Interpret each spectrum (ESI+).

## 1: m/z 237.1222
{"mass": [231.844,212.940,208.068,201.131,198.968,185.006,184.952,182.996,171.022,170.972,170.918,167.080,166.085,149.056,147.044,143.049,142.975,140.992,138.059,134.925,129.983,128.016,121.084,121.065,120.108,120.082,119.047,107.046,104.055,103.054,99.048,91.052,83.053], "i": [7.24,5.33,8.38,6.09,6.29,5.71,7.24,5.71,5.91,7.05,7.81,6.29,5.91,5.91,9.52,6.09,5.14,7.62,9.52,8.19,7.62,8.76,5.71,6.29,5.91,100.00,15.43,8.38,8.38,26.10,9.33,7.43,9.72], "annotation": ["","","","","","","","","","","","","C9H12NO2+ (loss of C3H5NO)","","C9H7O2+ (loss of C3H10N2O)","C10H7O+ (loss of C2H10N2O2)","","","","","","","","C8H9O+","","C8H10N+","","C2H7N2O3+","","C8H7+","","",""]}
-> Ion C12H17N2O3+, likely [M+H]+ of C12H16N2O3; structure open. Likely class: Carboxylic acids and derivatives. It comes off at 3.0 min.

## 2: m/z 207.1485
{"mass": [190.120,188.070,178.081,171.063,170.061,159.089,148.079,146.059,144.082,143.073,142.064,140.054,140.021,136.074,133.084,132.081,132.045,131.071,131.053,130.066,127.052,121.080,120.082,119.069,118.101,118.064,117.055,116.062,115.053,111.007,106.040,105.076,103.053,93.069,92.058,91.055], "i": [30.42,3.35,3.35,4.08,7.64,5.90,3.71,11.87,15.43,16.81,9.10,3.27,3.13,5.53,5.97,7.35,3.35,3.42,3.64,12.95,3.71,5.24,4.51,5.09,4.15,33.47,7.42,4.15,7.86,3.13,3.20,3.93,3.86,4.88,5.53,100.00], "annotation": ["","","","","","","","","","C10H9N+•","","","","","","C9H10N+ (loss of C3H9NO)","","","","C9H8N+ (loss of C3H11NO)","","","","","","C8H8N+ (loss of C4H11NO)","","","","","","","","","","C7H7+"]}
-> Ion C12H19N2O+, likely [M+H]+ of C12H18N2O; structure open. A better scan would help confirm this. It comes off at 3.4 min.
Possible structures for C12H18N2O [M+H]+ (probability): 19% N-(4-aminobutyl)-2-phenylacetamide, NCCCCNC(=O)Cc1ccccc1 (in silico); 81% none of these

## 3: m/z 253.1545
{"mass": [253.153,237.130,236.128,209.133,194.070,166.060,165.054,138.064,137.103,137.059,136.076,125.049,124.047,123.045,114.091,105.037,100.078,91.053,84.087,84.045], "i": [2.58,4.01,22.09,1.08,1.13,1.51,16.76,1.10,1.41,4.98,1.07,1.89,9.90,100.00,1.25,1.18,1.07,2.32,1.20,1.68], "annotation": ["precursor","","C13H18NO3+ (loss of NH3)","","","","C9H9O3+ (*C(=O)CCc1ccc(O)c(O)c1)","","","C8H9O2+ (*CCc1ccc(O)c(O)c1)","","","","C7H7O2+ (*Cc1ccc(O)c(O)c1)","","","","","",""]}
-> Likely N-(4-aminobutyl)-3-(3,4-dihydroxyphenyl)propanimidic acid, NCCCCNC(=O)CCc1ccc(O)c(O)c1 (C13H20N2O3, [M+H]+). Likely class: Phenols. It comes off at 1.7 min.
Possible structures for C13H20N2O3 [M+H]+ (probability): 73% N-(4-aminobutyl)-3-(3,4-dihydroxyphenyl)propanimidic acid, NCCCCNC(=O)CCc1ccc(O)c(O)c1; 27% none of these

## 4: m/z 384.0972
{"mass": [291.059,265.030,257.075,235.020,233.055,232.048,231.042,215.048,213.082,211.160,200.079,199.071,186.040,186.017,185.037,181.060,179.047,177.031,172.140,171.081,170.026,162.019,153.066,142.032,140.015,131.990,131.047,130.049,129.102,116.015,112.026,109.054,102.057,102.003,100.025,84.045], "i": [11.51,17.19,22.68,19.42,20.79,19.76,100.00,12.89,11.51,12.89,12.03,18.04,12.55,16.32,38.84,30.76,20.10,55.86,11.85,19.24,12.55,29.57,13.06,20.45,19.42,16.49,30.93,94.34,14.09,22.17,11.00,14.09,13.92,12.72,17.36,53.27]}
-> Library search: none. No formula scored well. Low-mass fragments fit 130.049 C5H8NO3+, 84.045 C4H6NO+. It comes off at 3.5 min.

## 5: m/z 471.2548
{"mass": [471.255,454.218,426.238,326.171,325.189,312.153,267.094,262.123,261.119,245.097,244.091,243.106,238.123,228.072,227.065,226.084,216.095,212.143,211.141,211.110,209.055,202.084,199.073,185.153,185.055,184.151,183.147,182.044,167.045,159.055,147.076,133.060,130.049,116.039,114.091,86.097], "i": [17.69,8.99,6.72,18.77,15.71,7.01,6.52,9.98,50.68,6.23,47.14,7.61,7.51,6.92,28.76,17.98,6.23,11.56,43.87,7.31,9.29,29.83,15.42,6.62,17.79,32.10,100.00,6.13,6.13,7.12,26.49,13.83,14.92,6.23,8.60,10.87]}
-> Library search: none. No formula scored well. Low-mass fragments fit 147.076 C5H11N2O3+, 86.097 C5H12N+. It comes off at 1.6 min.

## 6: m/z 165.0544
{"mass": [153.044,149.080,149.041,147.047,143.137,141.049,137.061,136.036,135.027,125.047,124.047,123.043,122.042,121.061,120.055,119.088,119.049,118.040,113.965,109.067,107.049,106.050,105.070,103.055,97.056,96.056,95.050,94.041,92.058,91.056,78.042,77.060,77.041], "i": [3.86,5.50,3.98,6.90,3.63,3.98,4.91,4.21,4.91,4.79,10.17,49.12,6.55,8.77,18.36,4.68,55.42,3.86,5.62,7.60,10.41,3.74,4.56,17.08,12.63,9.12,100.00,10.88,16.37,45.51,6.32,5.97,29.47], "annotation": ["","","","","","","","","","","","C7H7O2+ (loss of C2H2O)","","","","","C8H7O+ (loss of CH2O2)","","","","C7H7O+ (loss of C2H2O2)","","","C8H7+ (loss of CH2O3)","","","C6H7O+ (loss of C3H2O2)","C6H6O+•","","","","",""]}
-> The ion is C9H9O3+. A better scan would help confirm this. It comes off at 0.6 min.

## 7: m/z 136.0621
{"mass": [136.059,120.139,120.038,119.069,119.035,110.054,109.052,107.044,94.044,93.028,92.047,92.025], "i": [23.88,2.59,11.55,4.22,100.00,5.09,4.74,3.19,5.17,12.59,3.10,22.07], "annotation": ["","","","","C5H3N4+ (loss of NH3)","","","","","","","C4H2N3+ (loss of CH4N2)"]}
-> The ion is C5H6N5+. A better scan would help confirm this. It comes off at 1.2 min.

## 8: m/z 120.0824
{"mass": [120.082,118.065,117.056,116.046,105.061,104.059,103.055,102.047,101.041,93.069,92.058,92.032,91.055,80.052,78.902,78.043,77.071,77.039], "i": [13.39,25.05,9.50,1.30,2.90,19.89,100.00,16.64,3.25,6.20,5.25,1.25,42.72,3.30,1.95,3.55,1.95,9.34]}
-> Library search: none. No formula scored well. Mass differences fit NH3 to 103.055. Low-mass fragments fit 118.065 C8H8N+, 103.055 C8H7+, 91.055 C7H7+, 77.039 C6H5+. It comes off at 1.3 min.

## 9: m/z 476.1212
{"mass": [385.017,355.075,330.060,308.087,307.074,289.999,284.090,277.063,271.069,257.075,243.041,238.019,236.021,235.018,231.043,226.924,224.047,217.070,209.011,205.013,199.076,182.077,179.047,176.083,165.055,164.046,163.038,145.023,136.061,135.042,130.050,123.042,98.983,86.100,85.027,84.046], "i": [5.95,15.64,24.56,7.05,12.67,6.72,6.83,6.83,6.28,6.28,9.47,6.50,6.39,6.72,20.81,7.49,7.82,8.26,7.38,6.61,7.05,6.17,8.59,8.48,8.92,5.84,100.00,5.73,17.40,7.93,27.64,5.84,9.14,6.72,6.39,14.32], "annotation": ["","","C16H12NO7+","","C11H17NO7S+•","","C16H14NO4+","","","","","C6H8NO9+","C7H10NO6S+","","","","","C9H13O6+","C6H9O6S+","","C13H11O2+","","","","C9H9O3+","","C9H7O3+","","","","C5H8NO3+","","","","",""]}
-> Ion formula probably C19H26NO11S+. It comes off at 0.8 min.

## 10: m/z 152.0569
{"mass": [152.058,136.035,135.030,134.047,128.046,111.031,110.036,109.053,108.986,108.019,107.034,97.933,94.014,93.036,93.013,92.028,82.065], "i": [9.75,12.54,100.00,8.14,6.30,2.42,25.44,3.88,3.08,2.49,7.92,4.32,4.54,3.08,5.13,4.91,4.40], "annotation": ["precursor","","C5H3N4O+ (loss of NH3)","C5H4N5+ (loss of H2O)","","","","","","","","","","","","",""]}
-> The ion is C5H6N5O+. A better scan would help confirm this. It comes off at 1.4 min.

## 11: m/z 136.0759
{"mass": [136.072,134.058,121.066,120.054,119.069,119.047,118.064,118.045,117.058,116.046,109.084,109.061,108.052,107.050,106.065,103.055,102.047,101.038,94.062,94.040,93.078,93.065,93.050,92.059,91.078,91.055,91.031,90.047,89.043,79.054,78.952,77.041], "i": [4.05,3.53,14.42,7.37,4.15,4.77,12.66,5.19,19.19,4.25,4.88,4.98,7.47,83.50,3.53,25.73,4.98,6.23,6.23,12.76,5.08,4.05,4.98,30.30,6.23,100.00,3.63,15.15,7.06,3.53,4.36,10.27], "annotation": ["","","","","","","","","","","","","","C7H7O+ (loss of CH3N)","","","","C8H5+ (loss of H2O + NH3)","","","","","","","","C7H7+ (loss of CH3NO)","","C7H6+•","","","",""]}
-> The ion is C8H10NO+. A better scan would help confirm this. It comes off at 0.6 min.

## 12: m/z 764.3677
{"mass": [764.369,748.358,747.363,746.355,739.953,677.951,657.307,622.036,586.265,562.289,561.287,473.243,472.240,454.215,418.227,401.204,383.192,365.183,355.200,329.180,290.194,289.190,258.147,251.141,240.131,195.110,191.115,186.071,168.070,147.075,139.066,138.055,130.103,129.103,126.056,122.029], "i": [53.27,6.91,19.29,41.26,8.25,7.24,8.03,9.03,7.92,20.96,100.00,15.83,41.80,10.14,9.70,24.19,9.92,8.70,9.03,23.19,10.82,13.71,55.18,7.14,13.16,28.66,13.05,9.48,9.14,8.03,8.25,25.54,9.14,61.96,8.70,7.14], "annotation": ["precursor","","C31H53N7O14+•","C31H52N7O14+ (loss of H2O)","","","C28H45N6O12+","","C20H40N7O13+","","C23H41N6O10+","","","","","","","","","","C10H24N7O3+","C17H25N2O2+","C12H16N7+","","C6H18N5O5+","","","","","","","C7H8NO2+","","C6H13N2O+","",""]}
-> [M+H]+ of C31H53N7O15; a weak lead is CC(=O)NC1C(O)OC(CO)C(O)C1OC(C)C(=O)NC(C)C(=O)NC(CCC(=O)NC(CCCCN)C(=O)NC(C)C(=O)NC(C)C(=O)O)C(=O)O or something close to it. It comes off at 3.5 min.
Possible structures for C31H53N7O15 [M+H]+ (probability): 59% CC(=O)NC1C(O)OC(CO)C(O)C1OC(C)C(=O)NC(C)C(=O)NC(CCC(=O)NC(CCCCN)C(=O)NC(C)C(=O)NC(C)C(=O)O)C(=O)O; 41% none of these

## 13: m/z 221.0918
{"mass": [216.980,208.963,188.042,186.056,182.964,182.913,176.072,175.089,162.058,160.076,159.063,159.010,158.060,157.076,156.072,148.089,146.040,138.948,138.059,137.998,134.059,133.049,132.083,132.045,131.065,130.065,130.024,122.060,120.084,120.055,118.945,115.059,113.999,108.019,104.053,95.060], "i": [14.59,7.07,6.60,8.29,6.92,6.76,6.45,25.81,7.37,9.52,19.51,7.07,81.54,51.76,6.92,6.30,6.60,6.60,7.68,7.68,10.29,9.06,10.44,80.81,12.13,100.00,7.99,13.67,6.45,10.91,7.37,10.91,6.45,6.45,27.03,9.22], "annotation": ["","","","C11H8NO2+ (loss of H2O + NH3)","","","C10H10NO2+ (loss of CH3NO)","","","C10H10NO+ (loss of CH3NO2)","","","C10H8NO+ (loss of CH5NO2)","C10H9N2+ (loss of CH2O2 + H2O)","","","","","","","C8H8NO+ (loss of C3H5NO2)","","","C8H6NO+ (loss of C3H7NO2)","","C9H8N+ (loss of C2H5NO3)","","C7H8NO+ (loss of C4H5NO2)","","","","","","","","C5H7N2+"]}
-> [M+H]+ of C11H12N2O3; best candidate, uncertain: Oxindolylalanine, NC(CC1C(=O)Nc2ccccc21)C(=O)O. It comes off at 1.7 min.
Possible structures for C11H12N2O3 [M+H]+ (probability): 51% Oxindolylalanine, NC(CC1C(=O)Nc2ccccc21)C(=O)O; 3% 2-amino-3-(3-hydroxyindol-3-yl)propanoic acid, NC(CC1(O)C=Nc2ccccc21)C(=O)O; 3% NC1CC2(O)C(O)c3ccccc3N2C1=O (in silico); 43% none of these

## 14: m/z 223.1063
{"mass": [216.990,210.960,198.964,179.911,179.063,177.013,170.989,166.085,159.969,157.996,155.973,154.059,153.993,153.005,148.918,134.925,132.956,132.047,131.046,121.085,120.081,116.971,108.052,107.051,105.068,103.054,101.948,98.963,97.971,97.945,96.868,93.085,84.961], "i": [6.54,5.35,7.87,5.35,6.84,4.75,4.75,4.61,5.05,7.28,4.61,4.90,4.46,6.24,4.75,4.61,6.69,6.24,4.61,27.78,100.00,5.35,6.69,9.06,16.20,35.67,5.94,5.05,7.73,4.46,4.75,10.70,8.92], "annotation": ["","","","","","","","","","","","","","","","","","","C4H7N2O3+ (loss of C7H8)","","C8H10N+","","","","","C8H7+","","","","","","",""]}
-> Ion formula probably C11H15N2O3+. Likely class: Carboxylic acids and derivatives. It comes off at 2.7 min.
Possible structures for C11H14N2O3 [M+H]+ (probability): 28% Glycyl-phenylalanine, NCC(=O)NC(Cc1ccccc1)C(=O)O; 72% none of these

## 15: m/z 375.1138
{"mass": [321.079,287.269,274.184,271.038,243.072,242.072,231.097,229.076,228.021,225.057,224.066,214.166,211.908,206.054,197.066,188.044,178.057,170.053,167.089,167.028,165.984,152.046,140.049,138.063,136.057,134.045,129.047,128.045,120.084,112.042,111.039,110.090,110.059,110.035,89.938,84.046], "i": [4.35,3.07,2.87,3.12,22.22,4.76,3.89,2.61,2.51,7.06,4.71,2.61,2.46,3.68,6.09,8.45,3.53,4.14,3.84,2.56,2.40,3.38,2.51,2.46,2.46,3.63,4.71,37.16,3.48,4.86,5.22,2.40,3.99,100.00,2.97,3.74], "annotation": ["","","","","C8H11N4O5+","","","","","","C9H10N3O4+","","","","","","","","","","","","","","","","","C4H6N3O2+","","","","","","C4H4N3O+","",""]}
-> Ion C13H19N4O9+, likely [M+H]+ of C13H18N4O9; structure open. It comes off at 1.6 min.
Possible structures for C13H18N4O9 [M+H]+ (probability): 42% Nc1c(C(=O)NC(CC(=O)O)C(=O)O)ncn1C1OC(CO)C(O)C1O; 4% Nc1nc(C2OC(CO)C(O)C2O)[nH]c1C(=O)NC(CC(=O)O)C(=O)O; 3% Nc1c(C(=O)NC(=O)CC(O)C(=O)O)ncn1C1OC(CO)C(O)C1O (in silico); 51% none of these

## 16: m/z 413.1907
{"mass": [388.145,324.235,284.124,253.025,241.084,238.117,236.020,234.116,226.161,215.139,211.050,209.982,196.060,191.079,187.957,184.069,180.111,180.084,177.040,176.062,172.083,164.042,163.066,163.038,160.039,154.092,150.078,147.070,147.022,145.028,141.064,135.041,131.976,129.104,117.035,112.051], "i": [8.95,8.21,7.84,6.90,7.46,7.46,9.52,16.98,7.09,20.70,7.46,8.21,7.46,8.77,7.28,7.84,7.28,9.89,8.02,8.40,7.84,18.65,9.52,100.00,9.89,9.70,13.62,7.46,8.40,12.88,6.90,11.19,7.84,11.00,9.89,11.00], "annotation": ["","","","","","","","C16H14N2+•","","C10H19N2O3+","C12H7N2O2+","","C9H10NO4+","","","","","","C6H9O6+","","","","","C9H7O3+","C9H6NO2+","","C8H10N2O+•","","","C9H5O2+","","C3H7N2O4+","","","",""]}
-> Ion formula probably C19H29N2O8+. A better scan would help confirm this. It comes off at 3.6 min.
Possible structures for C19H28N2O8 [M+H]+ (probability): 12% O=C(C=Cc1ccc(O)c(O)c1)NCCCCNCC(=O)C(O)C(O)C(O)CO (in silico); 88% none of these

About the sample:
Source: Solanum tuberosum
Instrument: maXis Impact
Study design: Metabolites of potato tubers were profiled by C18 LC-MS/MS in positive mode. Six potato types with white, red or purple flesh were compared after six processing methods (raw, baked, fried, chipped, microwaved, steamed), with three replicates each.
Run details: flesh color: Red; material: potato tuber; treatment: raw (unprocessed); strain: All Red; method: C18 reversed-phase, positive polarity, maXis Impact
Title: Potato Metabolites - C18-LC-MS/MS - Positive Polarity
Keywords: Potato metabolites
MassIVE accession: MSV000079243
